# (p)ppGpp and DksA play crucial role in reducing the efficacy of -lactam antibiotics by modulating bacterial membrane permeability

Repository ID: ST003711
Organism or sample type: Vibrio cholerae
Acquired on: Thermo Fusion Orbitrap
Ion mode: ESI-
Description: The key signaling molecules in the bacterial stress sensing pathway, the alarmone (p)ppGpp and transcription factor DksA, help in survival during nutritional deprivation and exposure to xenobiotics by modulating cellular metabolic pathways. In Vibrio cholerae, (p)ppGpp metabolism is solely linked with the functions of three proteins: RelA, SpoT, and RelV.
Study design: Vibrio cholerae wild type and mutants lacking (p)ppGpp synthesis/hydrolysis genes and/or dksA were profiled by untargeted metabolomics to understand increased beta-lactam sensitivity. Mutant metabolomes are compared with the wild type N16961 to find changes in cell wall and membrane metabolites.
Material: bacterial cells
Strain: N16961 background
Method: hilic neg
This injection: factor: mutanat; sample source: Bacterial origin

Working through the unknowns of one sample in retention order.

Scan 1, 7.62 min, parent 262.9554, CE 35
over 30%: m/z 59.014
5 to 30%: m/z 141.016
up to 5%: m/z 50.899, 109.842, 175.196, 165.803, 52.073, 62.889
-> Probably not a sample metabolite as such: salt cluster ion, C4H6O8ClNa2-. (p = 0.97) The spectrum may be mixed.

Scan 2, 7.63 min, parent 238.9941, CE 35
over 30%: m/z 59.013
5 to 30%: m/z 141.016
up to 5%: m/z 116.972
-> Probably not a sample metabolite as such: salt cluster ion, C4H9O8PNa-. (p = 0.97) The spectrum may be mixed.

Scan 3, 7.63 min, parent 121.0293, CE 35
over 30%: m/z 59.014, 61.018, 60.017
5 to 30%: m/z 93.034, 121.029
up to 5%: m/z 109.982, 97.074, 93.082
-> Ion C7H5O2-, likely [M-H]- of C7H6O2; structure open.

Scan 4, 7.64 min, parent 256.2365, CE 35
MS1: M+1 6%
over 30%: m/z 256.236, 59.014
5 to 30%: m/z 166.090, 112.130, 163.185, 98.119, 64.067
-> Ion formula C16H31O2-; adduct and structure open. What was isolated is the M+1 isotope of that ion. (p = 0.90)

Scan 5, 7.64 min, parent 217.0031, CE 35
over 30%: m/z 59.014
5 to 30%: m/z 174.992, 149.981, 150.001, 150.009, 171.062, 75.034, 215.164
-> Losses from the precursor: C2H2O to 174.992. No confident formula. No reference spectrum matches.

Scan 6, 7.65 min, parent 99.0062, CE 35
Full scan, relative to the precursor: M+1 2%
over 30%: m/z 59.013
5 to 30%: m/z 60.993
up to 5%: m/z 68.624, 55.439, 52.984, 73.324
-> Probably not a sample metabolite as such: salt cluster ion, C2H4O3Na-. A better scan would help confirm this. (p = 0.95)

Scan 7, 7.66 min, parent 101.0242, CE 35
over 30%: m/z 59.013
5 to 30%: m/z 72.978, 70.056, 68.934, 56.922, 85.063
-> Ion formula probably C4H5O3-. (p = 0.58) The spectrum may be mixed.
Annotated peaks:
- 59.013 = C2H3O2- (C2H2O lost)

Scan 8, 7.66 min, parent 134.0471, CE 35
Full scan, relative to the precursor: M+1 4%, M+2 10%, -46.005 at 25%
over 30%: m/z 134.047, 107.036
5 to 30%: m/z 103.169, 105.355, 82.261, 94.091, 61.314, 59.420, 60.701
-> Ion formula C5H4N5-; adduct and structure open. A better scan would help confirm this. Some main peaks are unassigned, so the spectrum may be mixed.

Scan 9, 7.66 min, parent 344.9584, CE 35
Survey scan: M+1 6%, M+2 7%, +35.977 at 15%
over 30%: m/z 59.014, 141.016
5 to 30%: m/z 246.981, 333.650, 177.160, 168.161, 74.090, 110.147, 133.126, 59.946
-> Losses from the precursor: H3PO4 to 246.981. No confident formula. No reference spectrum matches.

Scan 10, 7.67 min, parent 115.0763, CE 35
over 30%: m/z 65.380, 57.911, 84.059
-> Ion formula probably C6H11O2-. A better scan would help confirm this. The spectrum may be mixed.

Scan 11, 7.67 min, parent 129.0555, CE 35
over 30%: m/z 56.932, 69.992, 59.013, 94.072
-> Ion formula C6H9O3-; adduct and structure open. A better scan would help confirm this. Some main peaks are unassigned, so the spectrum may be mixed. The spectrum may be mixed.

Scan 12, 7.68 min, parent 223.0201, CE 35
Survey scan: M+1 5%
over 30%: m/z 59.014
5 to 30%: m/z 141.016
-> Probably not a sample metabolite as such: salt cluster ion, C6H9O6Na2-. (p = 0.97)

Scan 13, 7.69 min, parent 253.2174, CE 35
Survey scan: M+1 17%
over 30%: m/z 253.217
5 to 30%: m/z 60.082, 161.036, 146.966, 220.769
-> Ion formula probably C16H29O2-.

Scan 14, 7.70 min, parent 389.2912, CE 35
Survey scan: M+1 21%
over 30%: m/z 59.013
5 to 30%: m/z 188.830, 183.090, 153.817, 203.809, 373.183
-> Ion formula probably C21H41O6-. (p = 0.84).
Annotated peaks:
- 59.013 = C2H3O2-

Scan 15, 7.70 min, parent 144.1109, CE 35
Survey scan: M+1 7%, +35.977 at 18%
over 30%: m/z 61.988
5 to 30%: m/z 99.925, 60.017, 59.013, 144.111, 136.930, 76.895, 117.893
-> Ion formula C8H15O2-; adduct and structure open. What was isolated is the M+1 isotope of that ion.

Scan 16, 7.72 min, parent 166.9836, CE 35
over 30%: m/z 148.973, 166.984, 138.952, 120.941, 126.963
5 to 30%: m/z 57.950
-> Reads as inorganic or metal-containing ion. (p = 0.65)

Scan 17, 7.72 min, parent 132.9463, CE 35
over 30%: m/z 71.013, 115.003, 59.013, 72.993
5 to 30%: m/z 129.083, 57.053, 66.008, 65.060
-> No confident formula. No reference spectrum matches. The spectrum may be mixed.

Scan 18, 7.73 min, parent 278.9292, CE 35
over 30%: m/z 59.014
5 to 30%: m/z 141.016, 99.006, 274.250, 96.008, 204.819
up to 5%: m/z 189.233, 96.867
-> Probably not a sample metabolite as such: salt cluster ion, C4H6O8ClNaK-. (p = 0.97) The spectrum may be mixed.

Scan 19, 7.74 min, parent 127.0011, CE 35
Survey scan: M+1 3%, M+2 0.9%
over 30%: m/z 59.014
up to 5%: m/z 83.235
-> Ion C3H4NaO4-, likely [M+Na-2H]- of C3H6O4; structure open. Another ion of the same compound would help confirm this. (p = 0.77).
Annotated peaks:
- 59.014 = C2H3O2- (CHNaO2 lost)

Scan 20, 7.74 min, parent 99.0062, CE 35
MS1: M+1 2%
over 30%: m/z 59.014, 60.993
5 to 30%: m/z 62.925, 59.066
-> Probably not a sample metabolite as such: salt cluster ion, C2H4O3Na-. A better scan would help confirm this. (p = 0.95)

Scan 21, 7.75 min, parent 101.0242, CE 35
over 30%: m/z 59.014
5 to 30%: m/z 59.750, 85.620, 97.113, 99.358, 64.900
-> Ion formula C4H5O3-; adduct and structure open. A better scan would help confirm this. (p = 0.98).
Annotated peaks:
- 59.014 = C2H3O2- (C2H2O lost)

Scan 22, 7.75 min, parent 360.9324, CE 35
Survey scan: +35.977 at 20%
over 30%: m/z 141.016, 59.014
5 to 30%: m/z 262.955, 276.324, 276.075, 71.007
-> Losses from the precursor: H3PO4 to 262.955. No confident formula. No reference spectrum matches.

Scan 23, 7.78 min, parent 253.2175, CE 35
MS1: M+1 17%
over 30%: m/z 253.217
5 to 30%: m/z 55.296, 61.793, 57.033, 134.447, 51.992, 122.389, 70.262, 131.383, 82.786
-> Ion formula probably C16H29O2-. A better scan would help confirm this.

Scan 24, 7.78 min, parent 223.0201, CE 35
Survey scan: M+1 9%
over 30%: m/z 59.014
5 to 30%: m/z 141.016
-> Probably not a sample metabolite as such: salt cluster ion, C6H9O6Na2-. A better scan would help confirm this. (p = 0.95)

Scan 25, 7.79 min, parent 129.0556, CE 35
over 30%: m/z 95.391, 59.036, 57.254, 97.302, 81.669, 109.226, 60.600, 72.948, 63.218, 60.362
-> Ion formula C6H9O3-; adduct and structure open. A better scan would help confirm this. Some main peaks are unassigned, so the spectrum may be mixed.

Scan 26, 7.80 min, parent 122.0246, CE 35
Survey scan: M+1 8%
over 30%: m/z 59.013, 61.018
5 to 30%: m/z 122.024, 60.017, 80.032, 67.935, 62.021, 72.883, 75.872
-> Ion formula C6H4NO2-; adduct and structure open. A better scan would help confirm this.

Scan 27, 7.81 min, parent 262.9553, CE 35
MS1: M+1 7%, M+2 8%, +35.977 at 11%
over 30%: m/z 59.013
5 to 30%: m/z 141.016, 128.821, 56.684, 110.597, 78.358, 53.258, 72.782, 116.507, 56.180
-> Probably not a sample metabolite as such: salt cluster ion, C4H6O8ClNa2-. (p = 0.97)

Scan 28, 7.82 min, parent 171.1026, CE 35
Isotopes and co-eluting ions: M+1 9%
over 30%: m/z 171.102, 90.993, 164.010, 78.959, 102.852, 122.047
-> Ion formula probably C9H15O3-. Some main peaks are unassigned, so the spectrum may be mixed.

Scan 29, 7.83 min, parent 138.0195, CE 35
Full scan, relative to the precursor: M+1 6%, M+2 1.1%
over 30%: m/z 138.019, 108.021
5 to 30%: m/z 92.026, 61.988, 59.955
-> Ion formula C6H4NO3-; adduct and structure open.

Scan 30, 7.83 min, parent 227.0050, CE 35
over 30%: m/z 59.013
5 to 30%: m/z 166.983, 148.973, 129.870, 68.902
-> Tentative formulas, best first: C6H11O5S2- (score 0.12, explains 57%). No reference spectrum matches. The spectrum may be mixed.

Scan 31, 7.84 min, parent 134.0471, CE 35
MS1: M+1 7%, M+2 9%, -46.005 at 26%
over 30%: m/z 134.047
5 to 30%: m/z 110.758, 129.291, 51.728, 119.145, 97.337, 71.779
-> Ion formula C5H4N5-; adduct and structure open. A better scan would help confirm this. Some main peaks are unassigned, so the spectrum may be mixed.

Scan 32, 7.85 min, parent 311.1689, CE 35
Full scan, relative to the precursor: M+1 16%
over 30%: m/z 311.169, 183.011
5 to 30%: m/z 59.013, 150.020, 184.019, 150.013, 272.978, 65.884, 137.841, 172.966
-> Ion formula C17H27O3S-; adduct and structure open. A better scan would help confirm this.

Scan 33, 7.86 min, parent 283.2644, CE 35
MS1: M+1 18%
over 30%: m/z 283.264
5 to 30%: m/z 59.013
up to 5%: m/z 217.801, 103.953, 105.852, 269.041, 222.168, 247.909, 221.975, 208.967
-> Ion formula C18H35O2-; adduct and structure open.

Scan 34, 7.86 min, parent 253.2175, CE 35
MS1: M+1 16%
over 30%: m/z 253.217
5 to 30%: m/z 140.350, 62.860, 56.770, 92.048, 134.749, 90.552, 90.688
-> Ion formula probably C16H29O2-. A better scan would help confirm this.
